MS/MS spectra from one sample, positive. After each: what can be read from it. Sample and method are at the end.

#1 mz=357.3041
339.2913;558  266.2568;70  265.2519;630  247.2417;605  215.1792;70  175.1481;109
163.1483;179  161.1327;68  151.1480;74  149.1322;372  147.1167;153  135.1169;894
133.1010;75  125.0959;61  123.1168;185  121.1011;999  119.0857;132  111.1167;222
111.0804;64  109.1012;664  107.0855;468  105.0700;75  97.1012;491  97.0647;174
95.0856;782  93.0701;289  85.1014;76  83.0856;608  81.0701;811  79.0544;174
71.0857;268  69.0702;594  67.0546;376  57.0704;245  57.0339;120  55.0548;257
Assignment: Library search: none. Formula: undetermined. Fragments with one fitting formula: 151.1480 C11H19+, 149.1322 C11H17+, 147.1167 C11H15+, 123.1168 C9H15+, 119.0857 C9H11+, 111.1167 C8H15+, 109.1012 C8H13+, 107.0855 C8H11+, 105.0700 C8H9+, 97.1012 C7H13+, 95.0856 C7H11+, 93.0701 C7H9+, 85.1014 C6H13+, 83.0856 C6H11+, 81.0701 C6H9+, 79.0544 C6H7+, 71.0857 C5H11+, 69.0702 C5H9+, 67.0546 C5H7+, 57.0704 C4H9+, 57.0339 C3H5O+, 55.0548 C4H7+. RT = 0.2 min

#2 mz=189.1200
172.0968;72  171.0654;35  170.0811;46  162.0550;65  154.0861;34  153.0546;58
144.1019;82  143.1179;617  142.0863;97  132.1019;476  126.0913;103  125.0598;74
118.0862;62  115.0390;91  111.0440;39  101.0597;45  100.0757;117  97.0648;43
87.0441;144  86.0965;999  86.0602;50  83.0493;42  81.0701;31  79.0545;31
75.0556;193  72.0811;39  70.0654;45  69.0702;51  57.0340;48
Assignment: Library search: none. Formula: undetermined. RT = 0.5 min

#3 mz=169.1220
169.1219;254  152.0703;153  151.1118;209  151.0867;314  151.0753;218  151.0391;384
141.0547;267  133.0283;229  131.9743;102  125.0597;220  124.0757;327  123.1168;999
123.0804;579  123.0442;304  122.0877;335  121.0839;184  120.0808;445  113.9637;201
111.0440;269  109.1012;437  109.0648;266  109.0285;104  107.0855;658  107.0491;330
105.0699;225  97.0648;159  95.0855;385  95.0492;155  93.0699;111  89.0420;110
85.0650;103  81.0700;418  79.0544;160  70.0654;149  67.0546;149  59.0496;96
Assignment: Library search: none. Formula: undetermined. Neutral losses: H2O to 151.1118, CH2O2 to 123.1168, C2H6O to 123.0804, C2H4O2 to 109.1012. Fragments with one fitting formula: 123.1168 C9H15+, 109.1012 C8H13+, 107.0855 C8H11+, 95.0855 C7H11+, 93.0699 C7H9+, 81.0700 C6H9+, 79.0544 C6H7+, 67.0546 C5H7+, 59.0496 C3H7O+. RT = 0.6 min

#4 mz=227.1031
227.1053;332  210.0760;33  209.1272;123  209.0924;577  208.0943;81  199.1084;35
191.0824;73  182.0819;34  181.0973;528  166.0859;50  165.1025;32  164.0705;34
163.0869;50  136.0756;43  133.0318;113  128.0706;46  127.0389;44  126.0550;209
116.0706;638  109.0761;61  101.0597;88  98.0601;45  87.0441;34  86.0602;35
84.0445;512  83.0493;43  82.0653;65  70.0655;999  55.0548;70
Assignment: Likely Cyclo(Pro-Glu), O=C(O)CCC1NC(=O)C2CCCN2C1=O or a close isomer (C10H14N2O4, [M+H]+). Class: Carboxylic acids and derivatives. Estimated probability 0.72. RT = 0.6 min.
Peak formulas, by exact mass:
- 227.1053: precursor
- 209.0924: C10H13N2O3+
- 191.0824: C10H11N2O2+
- 181.0973: C9H13N2O2+
- 166.0859: C9H12NO2+
- 163.0869: C9H11N2O+
- 136.0756: C8H10NO+
- 128.0706: C6H10NO2+
- 127.0389: C6H7O3+
- 126.0550: C6H8NO2+
- 116.0706: C5H10NO2+
- 109.0761: C6H9N2+
- 101.0597: C5H9O2+
- 98.0601: C5H8NO+
- 84.0445: C4H6NO+
- 83.0493: C5H7O+
- 82.0653: C5H8N+
- 70.0655: C4H8N+
- 55.0548: C4H7+
Possible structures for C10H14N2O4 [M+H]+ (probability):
- Cyclo(Pro-Glu), O=C(O)CCC1NC(=O)C2CCCN2C1=O (0.72)
- not listed (0.28)

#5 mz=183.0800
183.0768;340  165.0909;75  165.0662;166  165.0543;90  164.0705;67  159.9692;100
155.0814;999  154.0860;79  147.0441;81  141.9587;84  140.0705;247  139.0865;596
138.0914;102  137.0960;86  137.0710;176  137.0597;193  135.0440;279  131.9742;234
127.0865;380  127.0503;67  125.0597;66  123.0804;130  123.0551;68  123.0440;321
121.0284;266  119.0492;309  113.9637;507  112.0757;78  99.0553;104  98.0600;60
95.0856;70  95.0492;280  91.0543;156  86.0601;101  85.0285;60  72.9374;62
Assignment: Tentative composition C13H11O+. May be an in-source fragment. RT = 0.6 min

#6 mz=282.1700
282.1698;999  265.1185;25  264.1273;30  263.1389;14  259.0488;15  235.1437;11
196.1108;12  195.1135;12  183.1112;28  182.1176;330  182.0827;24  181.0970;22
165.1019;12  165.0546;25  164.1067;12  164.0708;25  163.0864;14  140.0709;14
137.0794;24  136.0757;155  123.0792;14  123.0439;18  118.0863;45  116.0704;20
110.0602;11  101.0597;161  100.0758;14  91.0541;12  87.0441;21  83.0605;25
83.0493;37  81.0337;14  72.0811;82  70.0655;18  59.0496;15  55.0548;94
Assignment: C15H24NO4+; most likely C15H23NO4 as [M+H]+. No structure assigned. A better scan would help confirm this. Estimated probability 0.78. RT = 0.6 min.
Peak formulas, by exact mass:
- 282.1698: precursor
- 182.1176: C10H16NO2+
- 165.0546: C9H9O3+
- 164.0708: C9H10NO2+
- 140.0709: C7H10NO2+
- 136.0757: C8H10NO+
- 123.0439: C7H7O2+
- 118.0863: C5H12NO2+
- 116.0704: C5H10NO2+
- 101.0597: C5H9O2+
- 100.0758: C5H10NO+
- 87.0441: C4H7O2+
- 83.0493: C5H7O+
- 81.0337: C5H5O+
- 72.0811: C4H10N+
- 70.0655: C4H8N+
- 59.0496: C3H7O+
- 55.0548: C4H7+

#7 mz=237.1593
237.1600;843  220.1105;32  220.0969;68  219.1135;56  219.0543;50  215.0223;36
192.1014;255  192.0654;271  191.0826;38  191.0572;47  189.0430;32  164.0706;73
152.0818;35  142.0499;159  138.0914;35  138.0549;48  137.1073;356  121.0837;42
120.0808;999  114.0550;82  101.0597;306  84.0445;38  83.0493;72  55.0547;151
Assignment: C13H21N2O2+; most likely C13H20N2O2 as [M+H]+. No structure assigned. A better scan would help confirm this. Estimated probability 0.77. RT = 0.6 min.
Peak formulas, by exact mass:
- 237.1600: precursor
- 192.1014: C11H14NO2+
- 164.0706: C9H10NO2+
- 138.0549: C7H8NO2+
- 137.1073: C8H13N2+
- 120.0808: C8H10N+
- 114.0550: C5H8NO2+
- 101.0597: C5H9O2+
- 83.0493: C5H7O+
- 55.0547: C4H7+

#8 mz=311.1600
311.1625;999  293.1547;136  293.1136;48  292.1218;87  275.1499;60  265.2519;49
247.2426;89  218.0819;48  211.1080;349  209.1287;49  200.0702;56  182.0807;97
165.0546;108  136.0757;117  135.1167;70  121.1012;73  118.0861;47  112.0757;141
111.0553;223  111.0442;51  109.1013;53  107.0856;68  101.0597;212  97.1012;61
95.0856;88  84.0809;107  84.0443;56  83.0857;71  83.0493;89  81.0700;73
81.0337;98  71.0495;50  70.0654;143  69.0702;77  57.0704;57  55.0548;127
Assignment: Tentative composition C15H23N2O5+. Estimated probability 0.55. RT = 0.7 min.
Peak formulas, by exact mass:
- 311.1625: precursor
- 218.0819: C12H12NO3+
- 211.1080: C10H15N2O3+
- 209.1287: C11H17N2O2+
- 200.0702: C12H10NO2+
- 182.0807: C9H12NO3+
- 165.0546: C9H9O3+
- 136.0757: C8H10NO+
- 118.0861: C5H12NO2+
- 112.0757: C6H10NO+
- 111.0553: C5H7N2O+
- 111.0442: C6H7O2+
- 109.1013: C8H13+
- 107.0856: C8H11+
- 101.0597: C5H9O2+
- 97.1012: C7H13+
- 95.0856: C7H11+
- 84.0809: C5H10N+
- 84.0443: C4H6NO+
- 83.0857: C6H11+
- 83.0493: C5H7O+
- 81.0700: C6H9+
- 81.0337: C5H5O+
- 71.0495: C4H7O+
- 70.0654: C4H8N+
- 69.0702: C5H9+
- 57.0704: C4H9+
- 55.0548: C4H7+

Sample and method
Sample origin: Homo sapiens
Mass spectrometer: Q Exactive
Study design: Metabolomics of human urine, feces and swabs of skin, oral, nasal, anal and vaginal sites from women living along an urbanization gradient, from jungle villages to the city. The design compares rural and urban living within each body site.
Material: feces
Extract: ethanol-water (9:1)
Method: C18 positive ESI, Q Exactive
Clinical group: healthy
Dataset: Amerindians UrbanizationGradient
